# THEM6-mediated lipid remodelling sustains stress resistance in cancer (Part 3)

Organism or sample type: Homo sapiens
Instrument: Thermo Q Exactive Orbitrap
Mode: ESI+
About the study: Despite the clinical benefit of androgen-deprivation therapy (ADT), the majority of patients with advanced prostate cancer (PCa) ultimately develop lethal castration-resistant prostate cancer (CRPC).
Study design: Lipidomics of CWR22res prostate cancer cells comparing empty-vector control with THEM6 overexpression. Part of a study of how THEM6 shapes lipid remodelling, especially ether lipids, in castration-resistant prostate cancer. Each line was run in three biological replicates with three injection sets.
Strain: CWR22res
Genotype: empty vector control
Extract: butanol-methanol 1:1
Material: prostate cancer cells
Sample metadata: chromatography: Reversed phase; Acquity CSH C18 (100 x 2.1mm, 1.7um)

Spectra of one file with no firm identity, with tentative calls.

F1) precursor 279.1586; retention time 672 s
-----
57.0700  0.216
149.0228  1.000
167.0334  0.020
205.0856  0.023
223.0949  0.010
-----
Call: [M+H]+ of C16H22O4; a weak lead is Dibutyl phthalate, CCCCOC(=O)c1ccccc1C(=O)OCCCC or something close to it. Likely class: Benzene and substituted derivatives.
Chance of each structure for C16H22O4 [M+H]+: Dibutyl phthalate, CCCCOC(=O)c1ccccc1C(=O)OCCCC (0.52); Diisobutyl phthalate, CC(C)COC(=O)c1ccccc1C(=O)OCC(C)C (0.15); none of these (0.33)
Assigned peaks: 149.0228 = C8H5O3+; 57.0700 = C4H9+

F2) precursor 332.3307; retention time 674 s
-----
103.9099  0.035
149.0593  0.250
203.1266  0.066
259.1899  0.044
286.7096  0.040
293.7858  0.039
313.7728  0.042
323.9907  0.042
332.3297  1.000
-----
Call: Tentative composition C23H42N+.

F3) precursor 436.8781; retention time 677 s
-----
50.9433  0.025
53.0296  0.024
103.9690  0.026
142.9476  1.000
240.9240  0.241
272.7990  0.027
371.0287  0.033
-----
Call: Likely salt cluster ion: C4H11O12P2Na2K2+.

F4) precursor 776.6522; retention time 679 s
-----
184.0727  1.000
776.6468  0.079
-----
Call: Ion C44H91NO7P+, likely [M+H]+ of C44H90NO7P; structure open. A better scan would help confirm this.
Assigned peaks: 776.6468 = C44H91NO7P+ precursor; 184.0727 = C5H15NO4P+

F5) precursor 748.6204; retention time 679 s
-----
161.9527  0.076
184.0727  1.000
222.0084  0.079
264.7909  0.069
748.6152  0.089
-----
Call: Probably PC O-34:0, C42H86NO7P, as [M+H]+.
Assigned peaks: 748.6152 = C42H87NO7P+ precursor; 184.0727 = C5H15NO4P+

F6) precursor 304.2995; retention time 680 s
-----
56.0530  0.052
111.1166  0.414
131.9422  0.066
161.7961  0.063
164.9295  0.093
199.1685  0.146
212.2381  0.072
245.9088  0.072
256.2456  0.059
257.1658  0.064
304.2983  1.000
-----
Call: Tentative composition C21H38N+.

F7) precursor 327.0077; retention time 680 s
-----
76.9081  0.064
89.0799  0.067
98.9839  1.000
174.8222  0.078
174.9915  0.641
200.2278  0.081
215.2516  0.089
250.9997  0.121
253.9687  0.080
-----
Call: Tentative composition C9H19Cl3O4P+.
Chance of each structure for C9H18Cl3O4P [M+H]+: Tris(2-chloropropyl) phosphate, CC(Cl)COP(=O)(OCC(C)Cl)OCC(C)Cl (0.38); Tris(1-chloro-2-propyl)phosphate, CC(CCl)OP(=O)(OC(C)CCl)OC(C)CCl (0.17); bis(1-chloropropan-2-yl) 2-chloropropyl phosphate, CC(Cl)COP(=O)(OC(C)CCl)OC(C)CCl (0.06); 1-chloropropan-2-yl bis(2-chloropropyl) phosphate, CC(Cl)COP(=O)(OCC(C)Cl)OC(C)CCl (0.04); Tris(3-chloropropyl) phosphate, O=P(OCCCCl)(OCCCCl)OCCCCl (0.04); none of these (0.31)

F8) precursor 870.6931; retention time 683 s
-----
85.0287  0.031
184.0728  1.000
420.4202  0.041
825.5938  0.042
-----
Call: Ion C50H97NO8P+, likely [M+H]+ of C50H96NO8P; structure open.
Assigned peaks: 420.4202 = C28H54NO+; 184.0728 = C5H15NO4P+

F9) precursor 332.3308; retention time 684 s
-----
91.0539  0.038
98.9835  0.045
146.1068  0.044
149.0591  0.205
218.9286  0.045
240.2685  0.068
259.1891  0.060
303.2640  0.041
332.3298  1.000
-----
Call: The ion is C23H42N+.

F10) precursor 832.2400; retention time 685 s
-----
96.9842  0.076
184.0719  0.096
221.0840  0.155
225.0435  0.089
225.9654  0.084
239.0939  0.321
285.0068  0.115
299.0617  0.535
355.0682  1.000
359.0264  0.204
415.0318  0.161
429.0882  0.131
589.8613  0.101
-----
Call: Likely siloxane background ion.

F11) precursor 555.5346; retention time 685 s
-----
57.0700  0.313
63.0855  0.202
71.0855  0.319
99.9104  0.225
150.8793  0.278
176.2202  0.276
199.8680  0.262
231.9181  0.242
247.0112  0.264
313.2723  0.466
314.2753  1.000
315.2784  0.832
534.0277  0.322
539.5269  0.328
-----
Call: The ion is C35H71O4+. A better scan would help confirm this. Much of the strong signal is not assigned to this ion.

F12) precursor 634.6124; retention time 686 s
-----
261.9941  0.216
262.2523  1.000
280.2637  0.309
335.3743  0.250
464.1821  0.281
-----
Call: Probably Cer 41:2;O2, C41H79NO3, as [M+H]+.
Assigned peaks: 280.2637 = C18H34NO+; 262.2523 = C18H32N+

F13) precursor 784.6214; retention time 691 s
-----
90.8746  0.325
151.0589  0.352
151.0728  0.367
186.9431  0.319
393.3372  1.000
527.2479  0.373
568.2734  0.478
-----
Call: Tentative composition C45H87NO7P+.

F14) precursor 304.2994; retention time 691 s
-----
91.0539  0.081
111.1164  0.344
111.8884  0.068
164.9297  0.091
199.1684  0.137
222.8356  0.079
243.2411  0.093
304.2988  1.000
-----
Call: The ion is C21H38N+.

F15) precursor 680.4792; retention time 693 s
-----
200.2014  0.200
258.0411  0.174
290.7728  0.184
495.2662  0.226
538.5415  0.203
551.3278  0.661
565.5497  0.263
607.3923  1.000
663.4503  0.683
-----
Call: Tentative composition C42H67NO4P+. The call may need more than this one scan.
